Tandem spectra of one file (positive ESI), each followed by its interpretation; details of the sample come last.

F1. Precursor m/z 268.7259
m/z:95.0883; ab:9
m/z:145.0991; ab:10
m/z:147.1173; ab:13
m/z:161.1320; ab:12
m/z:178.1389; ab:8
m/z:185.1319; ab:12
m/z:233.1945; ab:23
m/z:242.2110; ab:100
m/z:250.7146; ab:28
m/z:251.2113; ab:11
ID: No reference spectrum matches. No formula scored well. Losses from the precursor: H2O to 250.7146. Retention 3.6 min.

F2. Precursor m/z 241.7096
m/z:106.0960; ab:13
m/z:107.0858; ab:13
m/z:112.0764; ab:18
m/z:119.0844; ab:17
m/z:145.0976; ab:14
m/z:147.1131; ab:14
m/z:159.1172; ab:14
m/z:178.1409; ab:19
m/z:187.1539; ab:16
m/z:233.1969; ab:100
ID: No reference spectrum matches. No formula scored well. Retention 3.6 min.

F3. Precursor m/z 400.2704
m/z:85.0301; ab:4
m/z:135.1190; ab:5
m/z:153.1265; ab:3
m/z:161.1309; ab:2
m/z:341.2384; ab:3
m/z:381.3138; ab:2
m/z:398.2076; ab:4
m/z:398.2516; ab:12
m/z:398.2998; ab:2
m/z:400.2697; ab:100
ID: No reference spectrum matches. No formula scored well. Retention 4.0 min.

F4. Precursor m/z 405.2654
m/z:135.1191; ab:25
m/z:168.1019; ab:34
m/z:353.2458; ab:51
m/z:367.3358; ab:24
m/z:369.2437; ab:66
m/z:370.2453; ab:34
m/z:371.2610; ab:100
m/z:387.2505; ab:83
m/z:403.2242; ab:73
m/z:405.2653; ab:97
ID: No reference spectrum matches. No formula scored well. Losses from the precursor: 2 H2O to 369.2437. Retention 3.8 min.

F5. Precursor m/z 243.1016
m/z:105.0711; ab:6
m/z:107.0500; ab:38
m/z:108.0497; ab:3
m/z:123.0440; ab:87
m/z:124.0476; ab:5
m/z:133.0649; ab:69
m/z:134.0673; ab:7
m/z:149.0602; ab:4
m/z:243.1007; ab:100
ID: Ion C15H15O3+, likely [M+H]+ of C15H14O3; structure open. This scan alone may not settle the call. Retention 4.0 min.
Annotated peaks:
  107.0500 C7H7O+
  123.0440 C7H7O2+
  133.0649 C9H9O+
  149.0602 C9H9O2+ loss of C6H6O
  243.1007 C15H15O3+ precursor
Candidates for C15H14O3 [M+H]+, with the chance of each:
  0.32 Equol, Oc1ccc(C2COc3cc(O)ccc3C2)cc1
  0.12 3-(3-hydroxyphenyl)-3,4-dihydro-2H-1-benzopyran-7-ol, Oc1cccc(C2COc3cc(O)ccc3C2)c1
  0.03 2-(2-hydroxyphenyl)-3,4-dihydro-2H-chromen-7-ol, Oc1ccc2c(c1)OC(c1ccccc1O)CC2
  0.53 other

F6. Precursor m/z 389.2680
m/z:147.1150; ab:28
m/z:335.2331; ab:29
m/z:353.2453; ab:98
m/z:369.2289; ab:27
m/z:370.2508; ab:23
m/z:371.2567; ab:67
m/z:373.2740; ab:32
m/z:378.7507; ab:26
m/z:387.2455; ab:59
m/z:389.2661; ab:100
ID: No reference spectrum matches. No formula scored well. Losses from the precursor: H2O to 371.2567. Retention 3.8 min.

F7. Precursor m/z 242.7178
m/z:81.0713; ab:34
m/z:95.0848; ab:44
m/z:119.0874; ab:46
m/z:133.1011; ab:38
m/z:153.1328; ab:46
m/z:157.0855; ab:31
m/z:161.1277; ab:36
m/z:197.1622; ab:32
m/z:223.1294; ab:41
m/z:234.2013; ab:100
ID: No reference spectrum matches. No formula scored well. Retention 3.5 min.

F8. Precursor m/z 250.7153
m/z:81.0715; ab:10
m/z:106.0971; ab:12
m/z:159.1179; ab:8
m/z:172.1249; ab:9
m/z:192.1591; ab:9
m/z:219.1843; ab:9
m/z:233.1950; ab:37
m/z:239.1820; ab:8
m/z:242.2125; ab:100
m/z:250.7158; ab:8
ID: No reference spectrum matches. No formula scored well. Retention 3.6 min.

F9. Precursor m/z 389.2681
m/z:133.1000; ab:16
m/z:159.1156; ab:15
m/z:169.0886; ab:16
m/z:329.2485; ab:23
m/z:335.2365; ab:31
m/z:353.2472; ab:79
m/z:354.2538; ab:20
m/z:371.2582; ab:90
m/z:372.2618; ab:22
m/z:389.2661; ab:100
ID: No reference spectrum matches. Candidate ion formulas, none certain: C24H37O4+ 0.90. Assuming C24H37O4+: assigned ions: 371.2582 C24H35O3+, 353.2472 C24H33O2+, 335.2365 C24H31O+, 329.2485 C22H33O2+. Losses from the precursor: H2O to 371.2582, 2 H2O to 353.2472, 3 H2O to 335.2365, C2H4O2 to 329.2485. Retention 3.7 min.

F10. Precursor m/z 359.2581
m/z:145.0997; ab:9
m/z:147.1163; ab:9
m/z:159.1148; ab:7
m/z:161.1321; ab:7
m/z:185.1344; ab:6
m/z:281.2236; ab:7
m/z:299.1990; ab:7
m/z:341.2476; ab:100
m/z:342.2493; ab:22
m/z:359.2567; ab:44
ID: Best ion formula, uncertain: C23H35O3+. This scan alone may not settle the call. Retention 3.9 min.
Annotated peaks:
  147.1163 C11H15+
  161.1321 C12H17+
  341.2476 C23H33O2+ loss of H2O
  359.2567 C23H35O3+ precursor

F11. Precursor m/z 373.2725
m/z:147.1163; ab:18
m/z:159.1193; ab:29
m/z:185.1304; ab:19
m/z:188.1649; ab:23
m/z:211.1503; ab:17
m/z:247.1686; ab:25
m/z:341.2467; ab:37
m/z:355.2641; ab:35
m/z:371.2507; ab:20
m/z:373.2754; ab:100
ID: Best ion formula, uncertain: C24H37O3+. Retention 3.9 min.

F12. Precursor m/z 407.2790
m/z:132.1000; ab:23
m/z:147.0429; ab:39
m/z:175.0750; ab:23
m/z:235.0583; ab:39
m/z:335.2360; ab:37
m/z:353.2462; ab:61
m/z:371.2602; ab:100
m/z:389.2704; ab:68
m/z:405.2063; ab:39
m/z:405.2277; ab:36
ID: Ion C24H39O5+, likely [M+H]+ of C24H38O5; structure open. Retention 3.5 min.

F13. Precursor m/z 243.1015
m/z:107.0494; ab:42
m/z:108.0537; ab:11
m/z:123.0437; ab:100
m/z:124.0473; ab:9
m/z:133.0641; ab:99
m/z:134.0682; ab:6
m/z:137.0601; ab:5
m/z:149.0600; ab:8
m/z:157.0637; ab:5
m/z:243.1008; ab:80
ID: Likely Equol, Oc1ccc(C2COc3cc(O)ccc3C2)cc1 (C15H14O3, [M+H]+). Retention 4.0 min.
Annotated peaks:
  107.0494 C7H7O+ hydroxybenzyl
  123.0437 C7H7O2+
  133.0641 C9H9O+
  137.0601 C8H9O2+
  149.0600 C9H9O2+ (*C1COc2cc(O)ccc2C1)
  243.1008 C15H15O3+ precursor
Candidates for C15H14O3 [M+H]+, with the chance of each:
  0.87 Equol, Oc1ccc(C2COc3cc(O)ccc3C2)cc1
  0.13 other

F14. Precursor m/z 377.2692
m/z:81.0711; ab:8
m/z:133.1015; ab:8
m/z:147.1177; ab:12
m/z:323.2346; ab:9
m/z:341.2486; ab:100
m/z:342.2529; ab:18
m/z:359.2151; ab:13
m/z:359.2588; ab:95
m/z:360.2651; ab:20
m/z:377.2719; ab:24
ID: Ion C23H37O4+, likely [M+H]+ of C23H36O4; structure open. Retention 4.0 min.
Annotated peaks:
  133.1015 C10H13+
  147.1177 C11H15+
  341.2486 C23H33O2+ loss of 2 H2O
  359.2588 C23H35O3+ loss of H2O
  377.2719 C23H37O4+ precursor

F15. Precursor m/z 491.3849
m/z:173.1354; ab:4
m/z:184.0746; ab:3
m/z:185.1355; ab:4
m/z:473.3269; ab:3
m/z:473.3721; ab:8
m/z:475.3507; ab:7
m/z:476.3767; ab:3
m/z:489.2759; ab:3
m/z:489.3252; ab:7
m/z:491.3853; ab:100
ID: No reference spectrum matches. No formula scored well. Retention 3.8 min.

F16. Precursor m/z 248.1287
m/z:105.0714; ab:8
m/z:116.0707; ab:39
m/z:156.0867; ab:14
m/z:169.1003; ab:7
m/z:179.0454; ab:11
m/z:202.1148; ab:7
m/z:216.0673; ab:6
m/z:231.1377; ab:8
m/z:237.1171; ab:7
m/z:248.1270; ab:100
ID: Composition C14H18NO3+; not identified further. This scan alone may not settle the call. Retention 3.4 min.

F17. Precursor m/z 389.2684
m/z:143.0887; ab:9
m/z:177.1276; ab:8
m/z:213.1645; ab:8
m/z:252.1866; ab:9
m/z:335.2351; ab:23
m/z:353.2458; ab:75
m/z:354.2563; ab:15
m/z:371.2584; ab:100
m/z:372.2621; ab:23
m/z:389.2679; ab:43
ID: Composition C24H37O4+; not identified further. This scan alone may not settle the call. Retention 3.9 min.

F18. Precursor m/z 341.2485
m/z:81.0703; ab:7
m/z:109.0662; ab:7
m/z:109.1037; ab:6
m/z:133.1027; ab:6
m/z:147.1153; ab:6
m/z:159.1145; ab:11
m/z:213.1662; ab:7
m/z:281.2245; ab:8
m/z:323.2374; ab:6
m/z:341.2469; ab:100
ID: Best ion formula, uncertain: C23H33O2+. Another ion of the same compound would help confirm this. Retention 4.0 min.

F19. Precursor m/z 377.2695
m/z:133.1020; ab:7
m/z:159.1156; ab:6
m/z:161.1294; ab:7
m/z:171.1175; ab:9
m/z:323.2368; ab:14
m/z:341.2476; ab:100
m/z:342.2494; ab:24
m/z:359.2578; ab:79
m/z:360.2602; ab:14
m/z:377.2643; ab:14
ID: Composition C23H37O4+; not identified further. This scan alone may not settle the call. Retention 3.9 min.
Annotated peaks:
  133.1020 C10H13+
  171.1175 C13H15+
  323.2368 C23H31O+ loss of 3 H2O
  341.2476 C23H33O2+ loss of 2 H2O
  359.2578 C23H35O3+ loss of H2O

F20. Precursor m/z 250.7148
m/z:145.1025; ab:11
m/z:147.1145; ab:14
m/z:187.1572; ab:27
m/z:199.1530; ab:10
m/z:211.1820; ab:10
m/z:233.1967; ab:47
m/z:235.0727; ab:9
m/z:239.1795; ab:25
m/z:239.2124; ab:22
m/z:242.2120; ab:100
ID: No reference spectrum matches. No formula scored well. Retention 3.6 min.

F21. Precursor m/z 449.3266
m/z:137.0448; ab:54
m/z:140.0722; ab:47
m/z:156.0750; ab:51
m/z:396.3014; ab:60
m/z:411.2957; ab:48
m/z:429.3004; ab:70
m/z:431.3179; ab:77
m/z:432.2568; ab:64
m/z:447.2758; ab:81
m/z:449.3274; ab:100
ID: Best ion formula, uncertain: C27H45O5+. Retention 3.9 min.

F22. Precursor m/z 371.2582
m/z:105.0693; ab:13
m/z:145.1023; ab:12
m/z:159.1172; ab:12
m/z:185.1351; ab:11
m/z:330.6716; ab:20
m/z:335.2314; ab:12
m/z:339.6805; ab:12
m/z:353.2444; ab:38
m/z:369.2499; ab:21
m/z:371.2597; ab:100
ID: Best ion formula, uncertain: C24H35O3+. Retention 3.9 min.

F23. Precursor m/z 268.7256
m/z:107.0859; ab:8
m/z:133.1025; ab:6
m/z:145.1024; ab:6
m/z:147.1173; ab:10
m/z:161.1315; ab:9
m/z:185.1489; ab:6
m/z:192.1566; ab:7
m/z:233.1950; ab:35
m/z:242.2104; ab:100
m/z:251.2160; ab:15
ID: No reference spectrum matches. No formula scored well. Retention 3.6 min.

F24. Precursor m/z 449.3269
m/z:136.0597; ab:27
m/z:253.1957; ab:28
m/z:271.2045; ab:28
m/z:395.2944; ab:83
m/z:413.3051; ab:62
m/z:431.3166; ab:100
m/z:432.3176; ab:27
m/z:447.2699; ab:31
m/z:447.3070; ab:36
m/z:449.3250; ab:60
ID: Composition C27H45O5+; not identified further. Retention 3.9 min.

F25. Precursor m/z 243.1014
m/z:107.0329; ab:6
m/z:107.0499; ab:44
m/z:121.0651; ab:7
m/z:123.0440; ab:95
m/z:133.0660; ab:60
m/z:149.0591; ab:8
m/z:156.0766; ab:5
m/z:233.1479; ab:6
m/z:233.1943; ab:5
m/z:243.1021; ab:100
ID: Ion C15H15O3+, likely [M+H]+ of C15H14O3; structure open. This scan alone may not settle the call. Retention 4.0 min.
Annotated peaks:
  107.0499 C7H7O+
  121.0651 C8H9O+
  123.0440 C7H7O2+
  149.0591 C9H9O2+ loss of C6H6O
  243.1021 C15H15O3+ precursor
Candidates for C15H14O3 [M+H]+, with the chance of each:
  0.32 Equol, Oc1ccc(C2COc3cc(O)ccc3C2)cc1
  0.12 3-(3-hydroxyphenyl)-3,4-dihydro-2H-1-benzopyran-7-ol, Oc1cccc(C2COc3cc(O)ccc3C2)c1
  0.03 2-(2-hydroxyphenyl)-3,4-dihydro-2H-chromen-7-ol, Oc1ccc2c(c1)OC(c1ccccc1O)CC2
  0.53 other

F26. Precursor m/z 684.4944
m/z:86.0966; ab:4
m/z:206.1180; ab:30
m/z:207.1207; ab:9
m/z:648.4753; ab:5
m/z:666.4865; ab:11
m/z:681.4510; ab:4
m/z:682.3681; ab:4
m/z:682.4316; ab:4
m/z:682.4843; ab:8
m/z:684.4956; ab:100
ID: Best ion formula, uncertain: C40H66N3O6+. Retention 3.9 min.
Annotated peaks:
  86.0966 C5H12N+
  206.1180 C12H16NO2+
  648.4753 C40H62N3O4+ loss of 2 H2O
  666.4865 C40H64N3O5+ loss of H2O
  684.4956 C40H66N3O6+ precursor
Candidates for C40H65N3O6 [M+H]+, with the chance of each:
  0.10 CCCCCC1C=CC(CCCCCC(C(=O)O)C(O)CCC2(O)CC(CC3=CCNC(N)=C3)CC2Cc2ccc(CCCO)[nH]2)C(O)C1
  0.90 other

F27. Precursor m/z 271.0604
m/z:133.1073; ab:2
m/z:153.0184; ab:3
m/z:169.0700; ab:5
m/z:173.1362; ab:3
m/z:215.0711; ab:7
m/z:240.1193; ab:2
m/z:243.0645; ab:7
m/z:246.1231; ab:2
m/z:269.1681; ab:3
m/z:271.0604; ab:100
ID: Composition C15H11O5+; not identified further. Retention 4.0 min.

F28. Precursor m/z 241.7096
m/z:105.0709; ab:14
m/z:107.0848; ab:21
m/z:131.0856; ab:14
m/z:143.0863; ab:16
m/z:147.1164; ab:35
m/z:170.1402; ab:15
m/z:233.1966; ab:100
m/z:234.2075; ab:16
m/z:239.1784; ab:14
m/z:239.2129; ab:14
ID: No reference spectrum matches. No formula scored well. Retention 3.6 min.

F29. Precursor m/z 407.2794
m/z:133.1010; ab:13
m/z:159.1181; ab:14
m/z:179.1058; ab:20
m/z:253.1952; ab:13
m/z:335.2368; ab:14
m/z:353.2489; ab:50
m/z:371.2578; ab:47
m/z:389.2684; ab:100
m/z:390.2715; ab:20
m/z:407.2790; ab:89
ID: Likely 3-alpha-7-beta-12-keto, CC(CCC(=O)O)C1CCC2C3C(O)CC4CC(O)CCC4(C)C3CC(=O)C12C or a close isomer (C24H38O5, [M+H]+). Retention 3.7 min.
Annotated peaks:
  133.1010 C10H13+
  179.1058 C11H15O2+
  335.2368 C24H31O+ loss of H8O4
  353.2489 C24H33O2+ loss of 3 H2O
  371.2578 C24H35O3+ loss of 2 H2O
  389.2684 C24H37O4+ loss of H2O
  407.2790 C24H39O5+ precursor
Candidates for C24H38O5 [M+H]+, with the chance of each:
  0.12 3-alpha-7-beta-12-keto, CC(CCC(=O)O)C1CCC2C3C(O)CC4CC(O)CCC4(C)C3CC(=O)C12C
  0.09 CC(CCC(=O)O)C1CCC2C3C(=O)CC4CC(O)CCC4(C)C3C(O)CC12C
  0.08 3alpha,12beta-Dihydroxy-11-oxo-5beta-cholan-24-oic Acid, CC(CCC(=O)O)C1CCC2C3CCC4CC(O)CCC4(C)C3C(=O)C(O)C12C
  0.03 CC(CCC(=O)O)C1CC(=O)C2C3CCC4CC(O)CCC4(C)C3CC(O)C12C
  0.68 other

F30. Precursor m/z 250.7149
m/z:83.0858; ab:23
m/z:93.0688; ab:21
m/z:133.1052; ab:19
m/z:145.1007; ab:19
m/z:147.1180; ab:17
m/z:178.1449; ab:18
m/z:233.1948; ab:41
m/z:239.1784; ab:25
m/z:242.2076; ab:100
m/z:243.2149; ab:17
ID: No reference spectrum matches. No formula scored well. Retention 3.6 min.

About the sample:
Organism: Mus musculus
Acquired on: Bruker impact HD (Q-TOF)
Preparation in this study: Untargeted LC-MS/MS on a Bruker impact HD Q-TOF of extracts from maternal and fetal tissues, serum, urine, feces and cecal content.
Material: cecum
Time: embryonic day 17.5
Project: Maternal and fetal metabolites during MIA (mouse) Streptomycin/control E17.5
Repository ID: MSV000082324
